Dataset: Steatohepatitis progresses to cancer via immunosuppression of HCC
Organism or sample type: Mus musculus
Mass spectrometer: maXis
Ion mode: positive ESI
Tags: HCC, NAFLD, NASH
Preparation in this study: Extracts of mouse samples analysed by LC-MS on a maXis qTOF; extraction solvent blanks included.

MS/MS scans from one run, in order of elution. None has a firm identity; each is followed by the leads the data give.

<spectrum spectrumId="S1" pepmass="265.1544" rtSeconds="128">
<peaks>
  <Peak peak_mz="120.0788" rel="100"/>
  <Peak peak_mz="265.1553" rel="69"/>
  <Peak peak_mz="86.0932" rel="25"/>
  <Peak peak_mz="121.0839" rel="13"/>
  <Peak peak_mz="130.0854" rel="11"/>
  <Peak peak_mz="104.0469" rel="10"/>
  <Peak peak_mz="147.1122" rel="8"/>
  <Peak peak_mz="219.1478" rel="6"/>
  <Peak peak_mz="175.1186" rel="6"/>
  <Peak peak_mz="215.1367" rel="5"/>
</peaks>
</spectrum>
By mass alone: 147.1122 C6H15N2O2+, 130.0854 C6H12NO2+. No formula scored well. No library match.

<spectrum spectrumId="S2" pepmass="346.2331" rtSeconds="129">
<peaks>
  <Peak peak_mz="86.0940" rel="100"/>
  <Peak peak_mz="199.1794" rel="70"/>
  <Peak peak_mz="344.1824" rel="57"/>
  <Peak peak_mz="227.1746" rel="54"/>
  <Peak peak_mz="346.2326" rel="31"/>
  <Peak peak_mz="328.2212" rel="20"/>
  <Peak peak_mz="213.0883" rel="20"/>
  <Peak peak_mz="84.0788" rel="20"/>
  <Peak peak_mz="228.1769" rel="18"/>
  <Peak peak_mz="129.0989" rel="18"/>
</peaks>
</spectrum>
Ion formula C16H32N3O5+; adduct and structure open. A better scan would help confirm this.

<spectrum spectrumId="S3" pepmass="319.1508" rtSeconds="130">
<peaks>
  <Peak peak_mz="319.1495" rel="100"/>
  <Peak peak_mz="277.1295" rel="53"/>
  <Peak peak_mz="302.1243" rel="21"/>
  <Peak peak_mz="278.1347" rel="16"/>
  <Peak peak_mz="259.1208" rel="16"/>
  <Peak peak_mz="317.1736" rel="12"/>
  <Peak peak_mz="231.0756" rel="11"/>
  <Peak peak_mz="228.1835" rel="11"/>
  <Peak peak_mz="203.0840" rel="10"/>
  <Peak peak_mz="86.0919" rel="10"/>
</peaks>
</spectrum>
Ion formula probably C14H19N6O3+. A better scan would help confirm this.

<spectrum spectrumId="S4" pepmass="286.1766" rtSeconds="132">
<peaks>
  <Peak peak_mz="116.0694" rel="100" ann="C5H10NO2+"/>
  <Peak peak_mz="143.1175" rel="79" ann="C7H15N2O+"/>
  <Peak peak_mz="86.0941" rel="41"/>
  <Peak peak_mz="171.1119" rel="38" ann="C8H15N2O2+"/>
  <Peak peak_mz="129.1009" rel="14" ann="C6H13N2O+"/>
  <Peak peak_mz="276.1290" rel="11"/>
  <Peak peak_mz="157.0955" rel="11" ann="C7H13N2O2+"/>
  <Peak peak_mz="132.0997" rel="9"/>
  <Peak peak_mz="144.1227" rel="8"/>
  <Peak peak_mz="244.1678" rel="8"/>
</peaks>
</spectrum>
Ion C13H24N3O4+, likely [M+H]+ of C13H23N3O4; structure open. A better scan would help confirm this. Estimated probability 0.82.
Ranked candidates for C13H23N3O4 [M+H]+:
- Gly-Leu-Pro, CC(C)CC(NC(=O)CN)C(=O)N1CCCC1C(=O)O (0.15)
- Gly-Ile-Pro, CCC(C)C(NC(=O)CN)C(=O)N1CCCC1C(=O)O (0.10)
- CC(C)CC(N)C(=O)NCC(=O)N1CCCC1C(=O)O (0.08)
- Ile-Gly-Pro, CCC(C)C(N)C(=O)NCC(=O)N1CCCC1C(=O)O (0.06)
- Ala-Val-Pro, CC(N)C(=O)NC(C(=O)N1CCCC1C(=O)O)C(C)C (0.05)
- none of these (0.56)

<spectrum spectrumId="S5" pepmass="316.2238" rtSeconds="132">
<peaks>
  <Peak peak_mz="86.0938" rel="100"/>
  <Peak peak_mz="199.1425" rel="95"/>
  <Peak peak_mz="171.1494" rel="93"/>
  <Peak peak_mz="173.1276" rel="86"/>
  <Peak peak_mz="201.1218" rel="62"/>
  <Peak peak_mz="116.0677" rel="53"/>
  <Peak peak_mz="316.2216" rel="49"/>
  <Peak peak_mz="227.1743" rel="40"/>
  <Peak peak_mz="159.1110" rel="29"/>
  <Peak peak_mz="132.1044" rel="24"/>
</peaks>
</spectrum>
Ion formula probably C15H30N3O4+. A better scan would help confirm this.

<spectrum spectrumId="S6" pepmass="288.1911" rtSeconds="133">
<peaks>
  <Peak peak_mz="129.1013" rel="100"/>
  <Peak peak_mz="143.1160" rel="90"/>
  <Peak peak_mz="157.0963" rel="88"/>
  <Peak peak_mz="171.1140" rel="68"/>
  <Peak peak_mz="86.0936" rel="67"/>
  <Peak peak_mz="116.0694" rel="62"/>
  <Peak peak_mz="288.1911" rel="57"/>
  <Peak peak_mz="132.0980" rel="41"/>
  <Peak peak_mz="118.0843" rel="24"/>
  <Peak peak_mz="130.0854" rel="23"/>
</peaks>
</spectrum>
Ion formula probably C13H26N3O4+. A better scan would help confirm this.

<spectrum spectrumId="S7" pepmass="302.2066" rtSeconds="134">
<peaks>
  <Peak peak_mz="157.1335" rel="100" ann="C8H17N2O+"/>
  <Peak peak_mz="86.0936" rel="89"/>
  <Peak peak_mz="185.1284" rel="88" ann="C9H17N2O2+"/>
  <Peak peak_mz="116.0675" rel="32"/>
  <Peak peak_mz="261.1534" rel="29"/>
  <Peak peak_mz="302.2102" rel="26"/>
  <Peak peak_mz="129.1010" rel="22" ann="C6H13N2O+"/>
  <Peak peak_mz="200.1394" rel="19"/>
  <Peak peak_mz="175.1144" rel="15"/>
  <Peak peak_mz="110.0694" rel="12"/>
</peaks>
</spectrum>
Ion C14H28N3O4+, likely [M+H]+ of C14H27N3O4; structure open. A better scan would help confirm this. Estimated probability 0.91.
Ranked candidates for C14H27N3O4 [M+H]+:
- Ala-Leu-Val, CC(C)CC(NC(=O)C(C)N)C(=O)NC(C(=O)O)C(C)C (0.16)
- Ala-Ile-Val, CCC(C)C(NC(=O)C(C)N)C(=O)NC(C(=O)O)C(C)C (0.08)
- Ala-Val-Leu, CC(C)CC(NC(=O)C(NC(=O)C(C)N)C(C)C)C(=O)O (0.03)
- none of these (0.73)

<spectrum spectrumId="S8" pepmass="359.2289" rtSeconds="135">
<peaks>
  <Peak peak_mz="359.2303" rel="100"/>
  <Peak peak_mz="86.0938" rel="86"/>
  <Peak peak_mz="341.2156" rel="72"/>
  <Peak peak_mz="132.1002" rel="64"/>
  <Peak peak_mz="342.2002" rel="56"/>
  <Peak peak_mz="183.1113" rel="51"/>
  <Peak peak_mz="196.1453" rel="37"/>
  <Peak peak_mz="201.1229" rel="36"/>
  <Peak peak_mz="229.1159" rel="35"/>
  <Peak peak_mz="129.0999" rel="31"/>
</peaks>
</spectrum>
Neutral losses: NH3 to 342.2002, H2O to 341.2156. No formula scored well. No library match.

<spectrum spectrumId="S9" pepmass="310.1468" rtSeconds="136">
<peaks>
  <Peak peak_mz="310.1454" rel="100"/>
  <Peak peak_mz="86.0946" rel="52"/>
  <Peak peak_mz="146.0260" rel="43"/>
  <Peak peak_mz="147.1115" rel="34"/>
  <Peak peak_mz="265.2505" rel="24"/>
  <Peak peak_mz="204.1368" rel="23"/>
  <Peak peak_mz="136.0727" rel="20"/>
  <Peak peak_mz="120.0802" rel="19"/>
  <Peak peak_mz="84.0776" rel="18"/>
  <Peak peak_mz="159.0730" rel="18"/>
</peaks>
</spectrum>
Ion formula probably C16H24NO3S+. A better scan would help confirm this.

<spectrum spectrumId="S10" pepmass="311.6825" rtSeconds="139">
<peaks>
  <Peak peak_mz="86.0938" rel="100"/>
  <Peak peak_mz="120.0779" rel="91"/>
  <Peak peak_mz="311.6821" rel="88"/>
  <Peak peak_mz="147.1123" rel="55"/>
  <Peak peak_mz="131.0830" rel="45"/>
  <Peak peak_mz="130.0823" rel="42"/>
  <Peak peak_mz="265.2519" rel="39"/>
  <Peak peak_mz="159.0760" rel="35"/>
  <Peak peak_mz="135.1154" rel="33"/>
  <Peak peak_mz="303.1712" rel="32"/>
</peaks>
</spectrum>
No formula scored well. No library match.

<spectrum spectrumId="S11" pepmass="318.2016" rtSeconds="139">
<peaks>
  <Peak peak_mz="187.1077" rel="100" ann="C8H15N2O3+"/>
  <Peak peak_mz="159.1111" rel="92" ann="C7H15N2O2+"/>
  <Peak peak_mz="86.0940" rel="71"/>
  <Peak peak_mz="173.1282" rel="57" ann="C8H17N2O2+"/>
  <Peak peak_mz="201.1228" rel="52" ann="C9H17N2O3+"/>
  <Peak peak_mz="120.0792" rel="45" ann="C8H10N+"/>
  <Peak peak_mz="175.1208" rel="27"/>
  <Peak peak_mz="318.2010" rel="27" ann="precursor"/>
  <Peak peak_mz="316.2224" rel="24"/>
  <Peak peak_mz="87.0992" rel="19"/>
</peaks>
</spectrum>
Ion C14H28N3O5+, likely [M+H]+ of C14H27N3O5; structure open. A better scan would help confirm this. Estimated probability 0.73.
Ranked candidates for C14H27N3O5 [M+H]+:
- Leu-Ser-Val, CC(C)CC(N)C(=O)NC(CO)C(=O)NC(C(=O)O)C(C)C (0.11)
- Ser-Val-Ile, CCC(C)C(NC(=O)C(NC(=O)C(N)CO)C(C)C)C(=O)O (0.09)
- Ile-Ser-Val, CCC(C)C(N)C(=O)NC(CO)C(=O)NC(C(=O)O)C(C)C (0.06)
- Ser-Ile-Val, CCC(C)C(NC(=O)C(N)CO)C(=O)NC(C(=O)O)C(C)C (0.06)
- Val-Ser-Ile, CCC(C)C(NC(=O)C(CO)NC(=O)C(N)C(C)C)C(=O)O (0.05)
- none of these (0.63)

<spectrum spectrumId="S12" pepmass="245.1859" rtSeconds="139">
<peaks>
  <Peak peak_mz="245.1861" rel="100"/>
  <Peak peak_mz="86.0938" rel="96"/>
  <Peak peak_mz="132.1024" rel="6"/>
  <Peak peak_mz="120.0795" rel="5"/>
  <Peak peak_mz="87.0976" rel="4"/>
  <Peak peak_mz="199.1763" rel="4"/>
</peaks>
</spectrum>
Ion formula C12H25N2O3+; adduct and structure open. A better scan would help confirm this.

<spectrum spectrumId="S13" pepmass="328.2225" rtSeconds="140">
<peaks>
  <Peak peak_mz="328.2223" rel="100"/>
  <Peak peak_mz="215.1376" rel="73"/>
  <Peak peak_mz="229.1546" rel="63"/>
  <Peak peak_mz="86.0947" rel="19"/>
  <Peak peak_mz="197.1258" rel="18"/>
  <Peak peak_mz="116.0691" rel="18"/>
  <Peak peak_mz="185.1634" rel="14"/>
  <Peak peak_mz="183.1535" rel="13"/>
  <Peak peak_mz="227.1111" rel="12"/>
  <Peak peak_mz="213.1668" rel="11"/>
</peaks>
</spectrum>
Ion formula C16H30N3O4+; adduct and structure open. A better scan would help confirm this.

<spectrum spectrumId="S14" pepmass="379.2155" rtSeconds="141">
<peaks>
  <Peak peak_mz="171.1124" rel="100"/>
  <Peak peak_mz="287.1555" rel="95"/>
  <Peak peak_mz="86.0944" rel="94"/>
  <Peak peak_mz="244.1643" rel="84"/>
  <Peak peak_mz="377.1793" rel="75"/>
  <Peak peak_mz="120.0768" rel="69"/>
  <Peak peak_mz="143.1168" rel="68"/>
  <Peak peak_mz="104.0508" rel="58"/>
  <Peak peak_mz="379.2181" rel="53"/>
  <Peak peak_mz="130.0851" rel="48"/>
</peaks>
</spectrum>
By mass alone: 171.1124 C8H15N2O2+. No formula scored well. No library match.

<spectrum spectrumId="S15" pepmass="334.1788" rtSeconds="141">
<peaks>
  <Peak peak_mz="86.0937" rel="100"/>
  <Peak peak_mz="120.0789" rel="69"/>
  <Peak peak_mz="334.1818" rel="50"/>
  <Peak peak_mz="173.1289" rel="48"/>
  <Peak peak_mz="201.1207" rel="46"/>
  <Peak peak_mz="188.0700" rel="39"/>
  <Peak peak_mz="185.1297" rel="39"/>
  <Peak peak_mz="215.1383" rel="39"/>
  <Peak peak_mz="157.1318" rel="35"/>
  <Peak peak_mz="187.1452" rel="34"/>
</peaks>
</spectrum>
No formula scored well. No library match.

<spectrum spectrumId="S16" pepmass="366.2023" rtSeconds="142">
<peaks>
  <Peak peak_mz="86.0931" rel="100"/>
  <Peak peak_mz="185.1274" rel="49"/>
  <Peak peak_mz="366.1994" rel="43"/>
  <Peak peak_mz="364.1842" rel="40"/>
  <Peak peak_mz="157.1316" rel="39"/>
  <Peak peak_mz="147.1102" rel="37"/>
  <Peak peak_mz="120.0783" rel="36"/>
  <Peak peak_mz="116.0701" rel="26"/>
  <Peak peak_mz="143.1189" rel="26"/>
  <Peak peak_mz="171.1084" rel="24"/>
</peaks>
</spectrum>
Ion formula probably C18H28N3O5+.

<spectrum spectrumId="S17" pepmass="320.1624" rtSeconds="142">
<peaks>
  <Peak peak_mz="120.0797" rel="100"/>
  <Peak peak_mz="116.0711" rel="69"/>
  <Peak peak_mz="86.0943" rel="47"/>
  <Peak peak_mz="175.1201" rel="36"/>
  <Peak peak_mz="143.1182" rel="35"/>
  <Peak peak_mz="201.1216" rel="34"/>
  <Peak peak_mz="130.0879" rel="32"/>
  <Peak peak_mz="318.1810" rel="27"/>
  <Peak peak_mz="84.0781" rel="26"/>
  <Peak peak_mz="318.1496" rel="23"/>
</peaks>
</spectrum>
By mass alone: 120.0797 C8H10N+. Often a marker: 120.0797 (phenylalanine immonium); isomers are possible. No formula scored well. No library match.

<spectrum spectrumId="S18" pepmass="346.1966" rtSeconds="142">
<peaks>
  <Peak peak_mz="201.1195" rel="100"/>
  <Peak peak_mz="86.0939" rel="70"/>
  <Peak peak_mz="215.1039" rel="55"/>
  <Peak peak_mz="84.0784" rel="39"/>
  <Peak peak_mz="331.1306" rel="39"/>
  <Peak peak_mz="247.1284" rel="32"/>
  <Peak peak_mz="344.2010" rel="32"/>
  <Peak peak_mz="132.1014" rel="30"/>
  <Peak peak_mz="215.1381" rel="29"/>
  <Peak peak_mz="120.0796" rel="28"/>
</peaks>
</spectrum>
Ion formula probably C15H28N3O6+.

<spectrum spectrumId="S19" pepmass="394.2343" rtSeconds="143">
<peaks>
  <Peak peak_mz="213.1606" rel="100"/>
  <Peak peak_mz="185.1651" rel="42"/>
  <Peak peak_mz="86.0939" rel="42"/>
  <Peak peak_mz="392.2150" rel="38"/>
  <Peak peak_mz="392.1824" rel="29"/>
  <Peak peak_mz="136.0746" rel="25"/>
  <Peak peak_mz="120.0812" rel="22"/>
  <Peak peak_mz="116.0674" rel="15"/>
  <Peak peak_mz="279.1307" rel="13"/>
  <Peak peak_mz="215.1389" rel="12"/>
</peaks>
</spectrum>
Ion formula probably C20H32N3O5+.

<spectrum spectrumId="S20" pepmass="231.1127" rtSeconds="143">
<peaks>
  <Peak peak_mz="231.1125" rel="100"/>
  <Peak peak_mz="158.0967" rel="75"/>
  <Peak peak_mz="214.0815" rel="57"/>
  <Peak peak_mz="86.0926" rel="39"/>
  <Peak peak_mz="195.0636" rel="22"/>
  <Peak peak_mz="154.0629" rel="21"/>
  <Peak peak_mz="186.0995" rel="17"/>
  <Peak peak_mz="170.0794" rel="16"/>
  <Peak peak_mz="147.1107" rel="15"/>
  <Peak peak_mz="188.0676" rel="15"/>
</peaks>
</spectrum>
Ion formula probably C13H15N2O2+. Much of the strong signal is not assigned to this ion.

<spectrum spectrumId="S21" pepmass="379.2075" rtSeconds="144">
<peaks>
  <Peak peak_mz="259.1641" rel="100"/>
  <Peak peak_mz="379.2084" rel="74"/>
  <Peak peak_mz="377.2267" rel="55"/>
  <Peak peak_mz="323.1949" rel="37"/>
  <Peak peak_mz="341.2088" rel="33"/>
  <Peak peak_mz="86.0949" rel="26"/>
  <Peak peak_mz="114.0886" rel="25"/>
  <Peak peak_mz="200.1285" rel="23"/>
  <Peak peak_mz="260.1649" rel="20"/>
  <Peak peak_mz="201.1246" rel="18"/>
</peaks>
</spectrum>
No formula scored well. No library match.

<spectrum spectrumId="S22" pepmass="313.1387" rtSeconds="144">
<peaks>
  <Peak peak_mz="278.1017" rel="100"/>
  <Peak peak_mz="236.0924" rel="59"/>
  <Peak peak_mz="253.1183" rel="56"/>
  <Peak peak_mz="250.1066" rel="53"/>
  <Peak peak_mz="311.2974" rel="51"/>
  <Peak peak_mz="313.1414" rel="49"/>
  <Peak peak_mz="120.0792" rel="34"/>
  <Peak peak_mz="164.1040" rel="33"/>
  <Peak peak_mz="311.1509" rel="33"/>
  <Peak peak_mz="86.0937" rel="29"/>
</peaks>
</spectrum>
Ion formula probably C14H21N2O6+. A better scan would help confirm this.

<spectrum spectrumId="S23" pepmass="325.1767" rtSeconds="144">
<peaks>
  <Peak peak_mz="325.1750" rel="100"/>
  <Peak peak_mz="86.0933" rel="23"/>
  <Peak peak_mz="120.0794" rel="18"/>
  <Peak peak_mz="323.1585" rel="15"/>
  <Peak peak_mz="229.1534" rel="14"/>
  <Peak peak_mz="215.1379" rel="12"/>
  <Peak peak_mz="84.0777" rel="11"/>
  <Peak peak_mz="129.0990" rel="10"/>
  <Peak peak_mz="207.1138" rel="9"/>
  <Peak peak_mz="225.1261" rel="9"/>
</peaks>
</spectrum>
No formula scored well. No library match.

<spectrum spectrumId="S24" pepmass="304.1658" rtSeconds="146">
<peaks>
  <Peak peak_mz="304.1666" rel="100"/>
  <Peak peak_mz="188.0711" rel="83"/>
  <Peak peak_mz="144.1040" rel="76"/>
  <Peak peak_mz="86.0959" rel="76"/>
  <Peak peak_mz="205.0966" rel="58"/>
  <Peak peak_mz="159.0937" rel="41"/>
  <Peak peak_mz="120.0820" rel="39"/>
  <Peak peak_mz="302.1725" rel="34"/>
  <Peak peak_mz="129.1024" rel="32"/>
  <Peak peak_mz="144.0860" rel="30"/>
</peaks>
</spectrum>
By mass alone: 86.0959 C5H12N+. Often a marker: 86.0959 (leucine or isoleucine immonium); isomers are possible. No formula scored well. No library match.

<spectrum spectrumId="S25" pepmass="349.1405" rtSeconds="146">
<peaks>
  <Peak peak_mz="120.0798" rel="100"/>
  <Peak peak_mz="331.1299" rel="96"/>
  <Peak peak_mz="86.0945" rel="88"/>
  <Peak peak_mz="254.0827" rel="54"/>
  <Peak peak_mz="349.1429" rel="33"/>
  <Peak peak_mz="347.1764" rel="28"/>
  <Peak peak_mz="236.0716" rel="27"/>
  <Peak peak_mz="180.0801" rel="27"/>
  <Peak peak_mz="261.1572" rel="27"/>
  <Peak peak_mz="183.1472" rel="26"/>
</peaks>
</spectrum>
Ion formula probably C17H21N2O6+. A better scan would help confirm this.

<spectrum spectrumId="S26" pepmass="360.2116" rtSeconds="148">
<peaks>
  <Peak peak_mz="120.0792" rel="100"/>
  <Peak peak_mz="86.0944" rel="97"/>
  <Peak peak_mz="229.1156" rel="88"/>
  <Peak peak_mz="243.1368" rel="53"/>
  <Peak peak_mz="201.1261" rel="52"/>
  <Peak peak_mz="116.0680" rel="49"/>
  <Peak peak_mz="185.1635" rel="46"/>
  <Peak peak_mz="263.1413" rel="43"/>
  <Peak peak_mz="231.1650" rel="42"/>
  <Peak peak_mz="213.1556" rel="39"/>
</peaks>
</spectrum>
Ion formula C16H30N3O6+; adduct and structure open. A better scan would help confirm this.

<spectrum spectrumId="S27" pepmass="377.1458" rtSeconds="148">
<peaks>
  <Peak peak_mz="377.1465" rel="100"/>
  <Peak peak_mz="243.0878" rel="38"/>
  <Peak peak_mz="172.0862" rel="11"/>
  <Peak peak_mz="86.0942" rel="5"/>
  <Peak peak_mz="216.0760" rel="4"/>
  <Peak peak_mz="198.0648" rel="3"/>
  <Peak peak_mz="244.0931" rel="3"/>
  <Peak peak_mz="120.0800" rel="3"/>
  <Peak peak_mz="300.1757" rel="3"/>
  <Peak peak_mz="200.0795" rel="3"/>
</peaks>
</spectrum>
By mass alone: 120.0800 C8H10N+. Candidate ion formulas, none certain: C17H21N4O6+ (53% of fragment height). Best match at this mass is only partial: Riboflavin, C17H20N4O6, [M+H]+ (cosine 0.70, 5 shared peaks).

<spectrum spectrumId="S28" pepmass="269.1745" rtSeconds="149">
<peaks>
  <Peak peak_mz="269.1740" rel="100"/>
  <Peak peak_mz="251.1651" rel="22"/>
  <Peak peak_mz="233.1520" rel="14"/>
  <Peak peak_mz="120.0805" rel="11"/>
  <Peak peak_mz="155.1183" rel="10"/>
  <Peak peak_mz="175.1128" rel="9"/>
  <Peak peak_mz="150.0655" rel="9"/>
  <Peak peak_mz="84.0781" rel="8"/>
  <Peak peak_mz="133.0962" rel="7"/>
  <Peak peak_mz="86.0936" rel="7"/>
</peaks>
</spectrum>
Neutral losses: 2 H2O to 233.1520. By mass alone: 133.0962 C5H13N2O2+, 120.0805 C8H10N+. Often a marker: 120.0805 (phenylalanine immonium); isomers are possible. No formula scored well. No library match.

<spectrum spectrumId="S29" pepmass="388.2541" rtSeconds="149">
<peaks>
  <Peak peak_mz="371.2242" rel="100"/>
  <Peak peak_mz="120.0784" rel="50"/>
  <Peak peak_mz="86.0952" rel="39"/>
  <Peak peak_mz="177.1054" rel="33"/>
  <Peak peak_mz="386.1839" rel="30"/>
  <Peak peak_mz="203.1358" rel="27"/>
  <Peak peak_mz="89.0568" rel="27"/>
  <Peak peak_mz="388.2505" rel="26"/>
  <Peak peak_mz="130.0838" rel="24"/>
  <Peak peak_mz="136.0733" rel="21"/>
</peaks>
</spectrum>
Ion formula C16H38NO9+; adduct and structure open. A better scan would help confirm this.

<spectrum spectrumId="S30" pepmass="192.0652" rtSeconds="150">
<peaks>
  <Peak peak_mz="146.0589" rel="100" ann="C9H8NO+"/>
  <Peak peak_mz="192.0648" rel="49" ann="precursor"/>
  <Peak peak_mz="174.0542" rel="45" ann="C10H8NO2+"/>
  <Peak peak_mz="128.0481" rel="8" ann="C9H6N+"/>
  <Peak peak_mz="147.0627" rel="7"/>
  <Peak peak_mz="175.0582" rel="5"/>
  <Peak peak_mz="132.0434" rel="4"/>
</peaks>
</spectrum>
[M+H]+ of C10H9NO3, probably (2-oxo-2,3-dihydro-1H-indol-3-yl)acetic acid, O=C(O)CC1C(O)=Nc2ccccc21. Likely class: Indoles and derivatives. Estimated probability 0.78.
Ranked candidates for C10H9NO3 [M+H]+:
- (2-oxo-2,3-dihydro-1H-indol-3-yl)acetic acid, O=C(O)CC1C(O)=Nc2ccccc21 (0.78)
- 4-hydroxy-1,2-dihydroquinoline-2-carboxylic acid, O=C(O)C1C=C(O)c2ccccc2N1 (0.03)
- none of these (0.19)

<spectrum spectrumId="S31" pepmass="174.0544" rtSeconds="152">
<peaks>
  <Peak peak_mz="146.0598" rel="100" ann="C9H8NO+"/>
  <Peak peak_mz="174.0543" rel="10" ann="precursor"/>
  <Peak peak_mz="130.0663" rel="10"/>
  <Peak peak_mz="132.0436" rel="9" ann="C8H6NO+"/>
  <Peak peak_mz="86.0937" rel="7"/>
  <Peak peak_mz="151.1237" rel="6"/>
  <Peak peak_mz="124.9874" rel="5"/>
  <Peak peak_mz="156.0084" rel="5"/>
  <Peak peak_mz="127.1181" rel="5"/>
  <Peak peak_mz="128.1069" rel="5"/>
</peaks>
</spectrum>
Ion formula C10H8NO2+; adduct and structure open. A better scan would help confirm this. Estimated probability 0.93.
Ranked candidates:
- (2-oxo-2,3-dihydro-1H-indol-3-yl)acetic acid, O=C(O)CC1C(O)=Nc2ccccc21 as [M+H-H2O]+ (0.21)
- N-Phenylmaleimide, O=C1C=CC(=O)N1c1ccccc1 as [M+H]+ (0.03)
- none of these (0.76)

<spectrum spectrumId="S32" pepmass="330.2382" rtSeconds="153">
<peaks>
  <Peak peak_mz="199.1432" rel="100" ann="C10H19N2O2+"/>
  <Peak peak_mz="171.1483" rel="78" ann="C9H19N2O+"/>
  <Peak peak_mz="86.0938" rel="30"/>
  <Peak peak_mz="231.1722" rel="17" ann="C14H21N3+•"/>
  <Peak peak_mz="213.1573" rel="14"/>
  <Peak peak_mz="132.0997" rel="14"/>
  <Peak peak_mz="201.1220" rel="13" ann="C9H17N2O3+"/>
  <Peak peak_mz="330.2348" rel="13" ann="precursor"/>
  <Peak peak_mz="200.1466" rel="9"/>
  <Peak peak_mz="229.1526" rel="7" ann="C11H21N2O3+"/>
</peaks>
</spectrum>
Ion C16H32N3O4+, likely [M+H]+ of C16H31N3O4; structure open. A better scan would help confirm this. Estimated probability 0.91.
Ranked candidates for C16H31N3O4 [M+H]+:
- Ile-Val-Val, CCC(C)C(N)C(=O)NC(C(=O)NC(C(=O)O)C(C)C)C(C)C (0.07)
- Leu-Val-Val, CC(C)CC(N)C(=O)NC(C(=O)NC(C(=O)O)C(C)C)C(C)C (0.05)
- none of these (0.88)

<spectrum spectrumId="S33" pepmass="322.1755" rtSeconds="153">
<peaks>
  <Peak peak_mz="129.1013" rel="100" ann="C6H13N2O+"/>
  <Peak peak_mz="166.0864" rel="59"/>
  <Peak peak_mz="157.0964" rel="51" ann="C7H13N2O2+"/>
  <Peak peak_mz="120.0774" rel="38"/>
  <Peak peak_mz="86.0926" rel="27"/>
  <Peak peak_mz="150.0623" rel="19"/>
  <Peak peak_mz="121.0837" rel="17"/>
  <Peak peak_mz="116.0691" rel="16" ann="C5H10NO2+"/>
  <Peak peak_mz="320.1168" rel="15"/>
  <Peak peak_mz="191.0823" rel="14"/>
</peaks>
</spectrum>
Ion formula probably C16H24N3O4+. Likely class: Carboxylic acids and derivatives. Estimated probability 0.59.

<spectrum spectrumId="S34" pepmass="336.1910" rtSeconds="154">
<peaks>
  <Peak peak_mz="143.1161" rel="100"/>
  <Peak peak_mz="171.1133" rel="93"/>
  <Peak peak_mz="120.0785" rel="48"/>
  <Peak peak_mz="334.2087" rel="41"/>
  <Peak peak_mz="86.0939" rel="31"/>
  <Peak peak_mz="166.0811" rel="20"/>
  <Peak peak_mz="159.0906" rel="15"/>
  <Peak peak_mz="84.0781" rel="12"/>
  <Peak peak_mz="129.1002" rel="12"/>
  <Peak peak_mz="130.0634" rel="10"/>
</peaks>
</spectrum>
Ion formula probably C17H26N3O4+.
